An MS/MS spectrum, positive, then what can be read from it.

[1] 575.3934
85.0289:36[C4H5O2+] 95.0859:14[C7H11+] 109.1014:24[C8H13+] 119.0857:18[C9H11+] 121.1013:19[C9H13+] 123.1170:24[C9H15+] 127.0391:20[C6H7O3+] 135.0804:19[C9H11O+] 135.1168:18[C10H15+] 147.0804:13[C10H11O+] 161.0961:70[C11H13O+] 273.2210:100[C19H29O+] 377.3198:20 395.3304:44
Identity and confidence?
Ion C34H55O7+, likely [M+H]+ of C34H54O7; structure open. RT 13.8 min.

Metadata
Source given for the study: Bathymodiolus antarcticus|1684310
Acquired on: Q Exactive
Preparation in this study: Gill filament tissue extracts analysed by UPLC-MS/MS on a Q Exactive.
Material: gill filament
Title: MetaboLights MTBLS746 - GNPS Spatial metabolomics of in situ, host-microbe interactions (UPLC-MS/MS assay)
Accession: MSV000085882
